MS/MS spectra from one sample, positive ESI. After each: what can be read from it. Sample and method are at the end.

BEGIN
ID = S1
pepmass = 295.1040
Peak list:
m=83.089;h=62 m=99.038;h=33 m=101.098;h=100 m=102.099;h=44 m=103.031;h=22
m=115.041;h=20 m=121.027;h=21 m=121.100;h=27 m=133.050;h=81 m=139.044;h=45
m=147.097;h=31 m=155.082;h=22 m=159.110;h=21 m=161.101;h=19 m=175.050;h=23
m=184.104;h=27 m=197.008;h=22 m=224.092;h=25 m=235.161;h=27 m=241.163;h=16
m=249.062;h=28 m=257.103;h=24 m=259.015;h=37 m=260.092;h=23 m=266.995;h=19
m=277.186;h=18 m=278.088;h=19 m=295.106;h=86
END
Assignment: Neutral losses: C2H6O to 249.062, C6H10O5 to 133.050, C6H12O6 to 115.041. Low-mass fragments fit 101.098 C6H13O+. Eluted at 182 s.

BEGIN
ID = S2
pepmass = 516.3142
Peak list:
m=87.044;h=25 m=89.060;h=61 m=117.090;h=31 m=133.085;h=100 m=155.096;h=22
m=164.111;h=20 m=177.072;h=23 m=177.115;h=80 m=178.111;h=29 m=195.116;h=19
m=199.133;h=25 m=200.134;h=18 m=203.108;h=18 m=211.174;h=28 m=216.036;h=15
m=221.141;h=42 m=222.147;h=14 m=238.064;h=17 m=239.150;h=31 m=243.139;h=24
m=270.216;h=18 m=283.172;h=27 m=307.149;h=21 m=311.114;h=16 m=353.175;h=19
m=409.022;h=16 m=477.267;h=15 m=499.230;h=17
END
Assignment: Low-mass fragments fit 89.060 C4H9O2+, 87.044 C4H7O2+. Eluted at 208 s.

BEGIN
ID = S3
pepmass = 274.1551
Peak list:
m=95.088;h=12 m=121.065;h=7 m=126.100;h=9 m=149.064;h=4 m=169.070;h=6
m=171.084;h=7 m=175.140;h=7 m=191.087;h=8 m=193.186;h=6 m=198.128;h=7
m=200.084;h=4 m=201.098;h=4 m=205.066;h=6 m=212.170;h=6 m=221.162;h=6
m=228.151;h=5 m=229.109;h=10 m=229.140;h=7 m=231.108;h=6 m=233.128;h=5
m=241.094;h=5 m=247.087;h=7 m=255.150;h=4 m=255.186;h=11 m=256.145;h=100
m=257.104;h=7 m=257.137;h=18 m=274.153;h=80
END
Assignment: Neutral losses: H2O to 256.145. Ranked ion formulas (unconfirmed): C15H20N3O2+ 0.36. Eluted at 244 s.

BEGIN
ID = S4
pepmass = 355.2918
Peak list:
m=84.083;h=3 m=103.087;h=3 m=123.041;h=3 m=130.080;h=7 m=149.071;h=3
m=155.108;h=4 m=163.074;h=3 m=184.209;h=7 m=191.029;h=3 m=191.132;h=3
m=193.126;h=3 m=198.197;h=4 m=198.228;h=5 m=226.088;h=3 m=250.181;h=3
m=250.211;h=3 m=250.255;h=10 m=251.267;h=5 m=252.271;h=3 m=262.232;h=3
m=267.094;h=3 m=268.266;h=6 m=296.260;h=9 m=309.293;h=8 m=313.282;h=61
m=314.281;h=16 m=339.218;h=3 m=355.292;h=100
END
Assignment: Ion formula probably C20H39N2O3+. This ion alone may not settle the call. (p = 0.65). Eluted at 304 s.
Assigned peaks: 355.292 = precursor; 313.282 = C18H37N2O2+ (C2H2O lost); 309.293 = C19H37N2O+ (CH2O2 lost); 296.260 = C18H34NO2+ (C2H5NO lost); 268.266 = C17H34NO+ (C3H5NO2 lost); 252.271 = C17H34N+ (C3H5NO3 lost); 250.255 = C17H32N+ (C3H7NO3 lost); 163.074 = C10H11O2+ (C10H28N2O lost); 155.108 = C9H15O2+; 149.071 = C8H9N2O+; 103.087 = C4H11N2O+

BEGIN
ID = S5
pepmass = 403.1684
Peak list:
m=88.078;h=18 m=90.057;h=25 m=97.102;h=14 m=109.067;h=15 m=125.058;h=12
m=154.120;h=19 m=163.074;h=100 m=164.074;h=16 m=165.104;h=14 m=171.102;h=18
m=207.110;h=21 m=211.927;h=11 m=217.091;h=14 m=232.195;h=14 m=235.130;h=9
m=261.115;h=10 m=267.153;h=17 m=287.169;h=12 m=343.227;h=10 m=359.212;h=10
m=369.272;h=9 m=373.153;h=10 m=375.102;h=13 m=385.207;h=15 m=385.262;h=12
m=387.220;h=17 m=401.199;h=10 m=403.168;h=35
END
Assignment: Low-mass fragments fit 97.102 C7H13+, 88.078 C4H10NO+. Eluted at 311 s.

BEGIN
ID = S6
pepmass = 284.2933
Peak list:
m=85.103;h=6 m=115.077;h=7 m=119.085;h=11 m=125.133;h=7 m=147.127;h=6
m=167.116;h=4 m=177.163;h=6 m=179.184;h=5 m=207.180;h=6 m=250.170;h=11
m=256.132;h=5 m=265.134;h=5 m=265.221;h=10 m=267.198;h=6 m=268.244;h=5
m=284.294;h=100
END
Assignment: Ion formula probably C18H38NO+. This scan alone may not settle the call. Eluted at 316 s.

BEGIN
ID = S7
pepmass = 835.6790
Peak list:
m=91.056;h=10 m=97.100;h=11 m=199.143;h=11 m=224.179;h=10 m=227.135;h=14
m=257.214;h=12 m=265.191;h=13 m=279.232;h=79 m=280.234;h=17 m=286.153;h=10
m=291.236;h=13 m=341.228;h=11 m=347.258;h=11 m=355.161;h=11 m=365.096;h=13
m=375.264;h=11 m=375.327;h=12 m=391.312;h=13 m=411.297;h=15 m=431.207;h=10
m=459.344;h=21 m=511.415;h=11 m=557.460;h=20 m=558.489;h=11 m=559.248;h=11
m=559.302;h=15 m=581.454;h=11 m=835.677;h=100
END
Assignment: Ion formula probably C54H91O6+. (p = 0.59). Eluted at 356 s.
Assigned peaks: 835.677 = precursor; 581.454 = C38H61O4+; 557.460 = C36H61O4+; 511.415 = C34H55O3+; 459.344 = C29H47O4+; 375.327 = C25H43O2+; 375.264 = C27H35O+; 347.258 = C22H35O3+; 341.228 = C26H29+; 279.232 = C18H31O2+; 257.214 = C15H29O3+; 97.100 = C7H13+; 91.056 = C7H7+

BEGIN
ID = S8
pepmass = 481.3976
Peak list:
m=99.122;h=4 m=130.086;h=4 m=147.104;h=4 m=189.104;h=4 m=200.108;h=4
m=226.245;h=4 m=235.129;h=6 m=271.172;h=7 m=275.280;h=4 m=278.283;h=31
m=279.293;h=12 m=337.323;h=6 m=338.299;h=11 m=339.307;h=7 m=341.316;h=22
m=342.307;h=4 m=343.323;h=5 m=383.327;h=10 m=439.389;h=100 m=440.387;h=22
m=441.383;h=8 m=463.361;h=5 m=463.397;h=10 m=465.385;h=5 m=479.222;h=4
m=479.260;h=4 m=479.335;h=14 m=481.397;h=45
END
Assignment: Neutral losses: C2H2O to 439.389. Ranked ion formulas (unconfirmed): C28H53N2O4+ 0.20. Eluted at 444 s.

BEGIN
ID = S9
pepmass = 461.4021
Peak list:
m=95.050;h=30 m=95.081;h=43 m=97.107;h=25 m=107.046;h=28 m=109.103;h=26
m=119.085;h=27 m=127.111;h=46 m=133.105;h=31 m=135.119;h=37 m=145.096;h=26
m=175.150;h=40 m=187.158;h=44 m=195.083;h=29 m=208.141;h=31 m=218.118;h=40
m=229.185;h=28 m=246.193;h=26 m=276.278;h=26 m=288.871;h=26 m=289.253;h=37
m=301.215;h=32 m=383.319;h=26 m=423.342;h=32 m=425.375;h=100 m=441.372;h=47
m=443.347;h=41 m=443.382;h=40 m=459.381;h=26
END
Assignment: Ion formula probably C30H53O3+. This scan alone may not settle the call. Some main peaks are unassigned, so the spectrum may be mixed. Eluted at 468 s.

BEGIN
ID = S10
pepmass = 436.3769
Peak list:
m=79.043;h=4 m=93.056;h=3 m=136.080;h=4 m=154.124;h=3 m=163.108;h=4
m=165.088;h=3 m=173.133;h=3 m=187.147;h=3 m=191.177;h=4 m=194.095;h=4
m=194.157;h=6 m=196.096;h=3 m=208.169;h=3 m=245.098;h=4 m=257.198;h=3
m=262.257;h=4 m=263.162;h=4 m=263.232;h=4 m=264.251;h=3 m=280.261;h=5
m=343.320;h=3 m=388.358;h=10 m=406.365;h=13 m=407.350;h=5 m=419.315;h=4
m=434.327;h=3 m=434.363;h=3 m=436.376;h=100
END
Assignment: Neutral losses: CH2O to 406.365. Low-mass fragments fit 154.124 C9H16NO+. Eluted at 473 s.

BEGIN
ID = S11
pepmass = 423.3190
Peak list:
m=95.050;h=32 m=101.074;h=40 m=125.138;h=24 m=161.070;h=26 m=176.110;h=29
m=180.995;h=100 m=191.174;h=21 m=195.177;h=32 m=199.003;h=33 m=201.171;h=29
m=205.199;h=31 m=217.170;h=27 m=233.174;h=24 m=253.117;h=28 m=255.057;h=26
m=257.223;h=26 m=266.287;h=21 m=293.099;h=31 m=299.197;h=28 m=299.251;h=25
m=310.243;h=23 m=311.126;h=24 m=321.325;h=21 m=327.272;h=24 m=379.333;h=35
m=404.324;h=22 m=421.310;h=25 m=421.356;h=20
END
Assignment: Ion formula probably C27H44NaO2+. This ion alone may not settle the call. Some main peaks are unassigned, so the spectrum may be mixed. Eluted at 512 s.

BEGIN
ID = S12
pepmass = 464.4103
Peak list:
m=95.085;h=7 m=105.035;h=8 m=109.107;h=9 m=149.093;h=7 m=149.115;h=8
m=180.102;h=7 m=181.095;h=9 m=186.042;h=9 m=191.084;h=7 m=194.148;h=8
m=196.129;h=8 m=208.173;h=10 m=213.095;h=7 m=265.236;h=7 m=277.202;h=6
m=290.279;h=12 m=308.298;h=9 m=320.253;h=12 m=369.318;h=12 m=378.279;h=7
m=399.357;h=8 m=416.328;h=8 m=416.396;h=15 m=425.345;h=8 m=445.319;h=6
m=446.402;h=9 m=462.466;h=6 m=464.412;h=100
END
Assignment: Neutral losses: H2O to 446.402. Eluted at 517 s.

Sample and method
Species: Homo sapiens
Instrument: maXis
Preparation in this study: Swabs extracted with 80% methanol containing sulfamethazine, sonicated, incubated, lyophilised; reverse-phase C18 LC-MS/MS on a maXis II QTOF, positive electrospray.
Treatment: decomposition of donor body outdoors
Extract: 80% methanol
Clinical group: deceased
Material: skin swab
Method: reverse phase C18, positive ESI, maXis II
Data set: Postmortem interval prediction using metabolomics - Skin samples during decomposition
